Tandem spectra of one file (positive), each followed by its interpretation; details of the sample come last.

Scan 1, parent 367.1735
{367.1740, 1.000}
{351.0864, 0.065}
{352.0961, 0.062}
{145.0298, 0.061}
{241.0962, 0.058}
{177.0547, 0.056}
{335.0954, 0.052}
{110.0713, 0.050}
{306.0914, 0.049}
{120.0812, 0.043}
Fragments with one fitting formula: 120.0812 C8H10N+, 110.0713 C5H8N3+. Possible markers: 120.0812 (phenylalanine immonium), 110.0713 (histidine immonium). RT = 236 s

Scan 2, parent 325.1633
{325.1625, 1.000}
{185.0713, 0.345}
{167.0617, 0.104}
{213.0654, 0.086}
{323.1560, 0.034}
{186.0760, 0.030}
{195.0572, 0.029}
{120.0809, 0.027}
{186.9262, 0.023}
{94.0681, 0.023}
Fragments with one fitting formula: 120.0809 C8H10N+. RT = 238 s

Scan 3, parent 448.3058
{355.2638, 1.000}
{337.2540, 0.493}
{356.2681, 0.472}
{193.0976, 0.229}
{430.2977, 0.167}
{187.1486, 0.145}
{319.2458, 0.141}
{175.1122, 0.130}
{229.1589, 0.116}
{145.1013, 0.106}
Ion C26H42NO5+, likely [M+H]+ of C26H41NO5; structure open. Likely class: Steroids and steroid derivatives. Estimated probability 0.88. RT = 239 s.
Peak formulas, by exact mass: 430.2977 C26H40NO4+ loss of H2O; 355.2638 C24H35O2+ loss of C2H7NO3; 337.2540 C24H33O+; 229.1589 C16H21O+; 187.1486 C14H19+; 175.1122 C12H15O+; 145.1013 C11H13+
Candidates for C26H41NO5 [M+H]+, with the chance of each: 7-oxo-glycolithocholate, CC(CCC(=O)NCC(=O)O)C1CCC2C3C(=O)CC4CC(O)CCC4(C)C3CCC12C (0.11); CC(CCC(=O)NCC(=O)O)C1CCC2C3CC(=O)C4CC(O)CCC4(C)C3CCC12C (in silico) (0.06); something else (0.83)

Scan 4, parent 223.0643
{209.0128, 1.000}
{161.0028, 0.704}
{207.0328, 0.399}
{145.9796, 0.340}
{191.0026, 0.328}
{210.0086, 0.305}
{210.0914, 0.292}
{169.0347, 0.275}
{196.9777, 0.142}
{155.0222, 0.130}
Likely iron adduct ion: FeC8H18NONa+. This scan alone may not settle the call. Estimated probability 0.77. RT = 241 s

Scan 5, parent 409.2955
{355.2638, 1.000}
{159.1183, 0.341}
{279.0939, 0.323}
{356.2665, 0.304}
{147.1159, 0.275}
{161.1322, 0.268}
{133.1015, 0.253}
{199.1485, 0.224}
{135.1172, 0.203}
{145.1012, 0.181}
Likely 1beta,3alpha,7alpha-Trihydroxy-5beta-cholan-24-oic Acid, CC(CCC(=O)O)C1CCC2C3C(O)CC4CC(O)CC(O)C4(C)C3CCC12C or a close isomer (C24H40O5, [M+H]+). Estimated probability 0.72. RT = 244 s.
Peak formulas, by exact mass: 355.2638 C24H35O2+ loss of 3 H2O; 199.1485 C15H19+; 161.1322 C12H17+; 159.1183 C12H15+; 145.1012 C11H13+; 135.1172 C10H15+; 133.1015 C10H13+
Candidates for C24H40O5 [M+H]+, with the chance of each: 1,3,12-Trihydroxycholan-24-oic acid, CC(CCC(=O)O)C1CCC2C3CCC4CC(O)CC(O)C4(C)C3CC(O)C12C (0.09); 1beta,3alpha,7alpha-Trihydroxy-5beta-cholan-24-oic Acid, CC(CCC(=O)O)C1CCC2C3C(O)CC4CC(O)CC(O)C4(C)C3CCC12C (0.06); Muricholic acid, CC(CCC(=O)O)C1CCC2C3C(O)C(O)C4CC(O)CCC4(C)C3CCC12C (0.05); something else (0.80)

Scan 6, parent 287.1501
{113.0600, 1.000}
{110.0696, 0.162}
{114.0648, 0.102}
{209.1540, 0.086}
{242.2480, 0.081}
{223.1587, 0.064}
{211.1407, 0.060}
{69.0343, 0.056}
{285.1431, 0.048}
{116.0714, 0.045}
Best ion formula, uncertain: C14H23O6+. This spectrum alone may not be enough to confirm it. Estimated probability 0.71. RT = 257 s.
Peak formulas, by exact mass: 209.1540 C13H21O2+ loss of CH2O4; 113.0600 C6H9O2+; 69.0343 C4H5O+
Candidates for C14H22O6 [M+H]+, with the chance of each: C=C(C)C(=O)OCCOCCOCCOC(=O)C(=C)C (0.38); something else (0.62)

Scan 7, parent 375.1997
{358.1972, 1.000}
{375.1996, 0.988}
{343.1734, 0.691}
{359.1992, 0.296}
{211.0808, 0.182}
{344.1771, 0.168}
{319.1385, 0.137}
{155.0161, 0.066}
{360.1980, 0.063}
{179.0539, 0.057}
Best ion formula, uncertain: C22H31O3S+. Estimated probability 0.67. RT = 273 s.
Peak formulas, by exact mass: 375.1996 C22H31O3S+ (precursor); 358.1972 C22H30O2S+•; 343.1734 C21H27O2S+ loss of CH4O; 319.1385 C18H23O3S+ loss of C4H8; 179.0539 C10H11OS+; 155.0161 C7H7O2S+
Candidates for C22H30O3S [M+H]+, with the chance of each: Cc1cc(S(=O)c2cc(C)c(O)c(C(C)(C)C)c2)cc(C(C)(C)C)c1O (0.24); Cc1cc(O)c(C(C)(C)C)cc1S(=O)c1cc(C(C)(C)C)c(O)cc1C (0.23); Cc1cc(O)cc(C(C)(C)C)c1S(=O)c1c(C)cc(O)cc1C(C)(C)C (0.04); something else (0.49)

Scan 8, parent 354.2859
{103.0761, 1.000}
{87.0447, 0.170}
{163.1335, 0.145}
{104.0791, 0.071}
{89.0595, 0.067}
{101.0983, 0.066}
Ion C17H40NO6+, likely [M+NH4]+ of C17H36O6; structure open. Likely class: Organooxygen compounds. Estimated probability 0.70. RT = 280 s.
Peak formulas, by exact mass: 163.1335 C8H19O3+; 103.0761 C5H11O2+; 89.0595 C4H9O2+; 87.0447 C4H7O2+
Candidates for C17H36O6 [M+NH4]+, with the chance of each: CCCCOCCOCCOCOCCOCCOCCCC (0.45); CC(C)COCCOCCOCOCCOCCOCC(C)C (0.03); something else (0.52)

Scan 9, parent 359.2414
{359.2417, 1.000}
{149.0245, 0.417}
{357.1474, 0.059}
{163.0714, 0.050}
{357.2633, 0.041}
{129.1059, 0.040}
Best ion formula, uncertain: C17H36NaO6+. Another ion of the same compound would help confirm this. RT = 289 s

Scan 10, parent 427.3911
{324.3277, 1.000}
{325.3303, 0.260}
Tentatively carboxymethyl-dimethyl-[3-(octadecanoylamino)propyl]azanium, CCCCCCCCCCCCCCCCCC(=O)NCCC[N+](C)(C)CC(=O)[O-] or a related isomer (C25H50N2O3, [M+H]+). Estimated probability 0.69. RT = 324 s.
Peak formulas, by exact mass: 324.3277 C21H42NO+
Candidates for C25H50N2O3 [M+H]+, with the chance of each: carboxymethyl-dimethyl-[3-(octadecanoylamino)propyl]azanium, CCCCCCCCCCCCCCCCCC(=O)NCCC[N+](C)(C)CC(=O)[O-] (0.69); CC(C)CCCCCCCCCCCCCCC(=O)NCCC[N+](C)(C)CC(=O)[O-] (0.06); something else (0.25)

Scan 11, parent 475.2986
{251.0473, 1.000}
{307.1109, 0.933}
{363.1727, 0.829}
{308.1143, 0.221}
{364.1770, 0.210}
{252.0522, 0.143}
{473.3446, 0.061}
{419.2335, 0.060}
Ion C28H44O4P+, likely [M+H]+ of C28H43O4P; structure open. Likely class: Organic phosphoric acids and derivatives. Estimated probability 0.90. RT = 340 s.
Peak formulas, by exact mass: 363.1727 C20H28O4P+; 307.1109 C16H20O4P+; 251.0473 C12H12O4P+
Candidates for C28H43O4P [M+H]+, with the chance of each: bis(2,4-ditert-butylphenyl) hydrogen phosphate, CC(C)(C)c1ccc(OP(=O)(O)Oc2ccc(C(C)(C)C)cc2C(C)(C)C)c(C(C)(C)C)c1 (0.30); bis(2,6-ditert-butylphenyl) hydrogen phosphate, CC(C)(C)c1cccc(C(C)(C)C)c1OP(=O)(O)Oc1c(C(C)(C)C)cccc1C(C)(C)C (0.07); CC(C)(C)CC(C)(C)c1ccc(OP(=O)(O)Oc2ccc(C(C)(C)CC(C)(C)C)cc2)cc1 (0.04); bis(3,5-ditert-butylphenyl) hydrogen phosphate, CC(C)(C)c1cc(OP(=O)(O)Oc2cc(C(C)(C)C)cc(C(C)(C)C)c2)cc(C(C)(C)C)c1 (0.03); something else (0.56)

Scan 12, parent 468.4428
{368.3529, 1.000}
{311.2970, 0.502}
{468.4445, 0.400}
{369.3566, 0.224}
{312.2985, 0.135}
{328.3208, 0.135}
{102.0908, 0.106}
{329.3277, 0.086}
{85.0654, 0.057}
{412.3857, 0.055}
Tentatively CCCCCCCCCCCCCCCCCC(=O)OCCN1C(C)(C)CC(O)CC1(C)C or a related isomer (C29H57NO3, [M+H]+). Estimated probability 0.62. RT = 381 s.
Peak formulas, by exact mass: 468.4445 C29H58NO3+ (precursor); 368.3529 C23H46NO2+; 102.0908 C5H12NO+; 85.0654 C5H9O+
Candidates for C29H57NO3 [M+H]+, with the chance of each: CCCCCCCCCCCCCCCCCC(=O)OCCN1C(C)(C)CC(O)CC1(C)C (0.62); something else (0.38)

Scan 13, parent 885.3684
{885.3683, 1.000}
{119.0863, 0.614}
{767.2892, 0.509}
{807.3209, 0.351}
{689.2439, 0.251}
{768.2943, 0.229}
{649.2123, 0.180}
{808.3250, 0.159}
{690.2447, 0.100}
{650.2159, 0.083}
[M+H]+ of C53H58O8P2; best candidate, uncertain: CC(C)(c1ccccc1)c1ccc(OP2(=O)OCC3(CO2)COP(=O)(Oc2ccc(C(C)(C)c4ccccc4)cc2C(C)(C)c2ccccc2)OC3)c(C(C)(C)c2ccccc2)c1. Estimated probability 0.55. RT = 394 s.
Peak formulas, by exact mass: 885.3683 C53H59O8P2+ (precursor); 767.2892 C51H45O3P2+; 689.2439 C38H43O8P2+; 649.2123 C35H39O8P2+; 119.0863 C9H11+
Candidates for C53H58O8P2 [M+H]+, with the chance of each: CC(C)(c1ccccc1)c1ccc(OP2(=O)OCC3(CO2)COP(=O)(Oc2ccc(C(C)(C)c4ccccc4)cc2C(C)(C)c2ccccc2)OC3)c(C(C)(C)c2ccccc2)c1 (0.55); something else (0.45)

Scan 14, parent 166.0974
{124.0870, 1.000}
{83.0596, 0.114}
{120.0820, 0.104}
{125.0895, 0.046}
Ion C8H12N3O+, likely [M+H]+ of C8H11N3O; structure open. Estimated probability 0.85. RT = 553 s.
Peak formulas, by exact mass: 124.0870 C6H10N3+ loss of C2H2O

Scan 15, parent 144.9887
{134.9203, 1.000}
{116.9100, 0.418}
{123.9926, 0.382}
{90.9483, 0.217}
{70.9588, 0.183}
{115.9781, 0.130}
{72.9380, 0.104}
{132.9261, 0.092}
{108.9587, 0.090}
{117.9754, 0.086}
Likely inorganic or metal-containing ion. Estimated probability 0.80. RT = 579 s

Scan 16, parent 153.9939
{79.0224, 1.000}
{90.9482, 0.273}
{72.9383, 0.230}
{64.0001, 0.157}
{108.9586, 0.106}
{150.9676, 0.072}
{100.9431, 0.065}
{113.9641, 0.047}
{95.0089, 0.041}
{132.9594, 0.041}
Likely inorganic or metal-containing ion. Estimated probability 0.80. RT = 588 s

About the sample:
Acquired on: impact HD
Time: 48 h
Extract: methanol-water (1:1)
Setting: anaerobic
Run type: medium control
Medium: diluted BHI
Material: culture medium
Treatment: reference chemical compound mix
Project: Human Gut Bacteria Pilot Biotransformation 48h
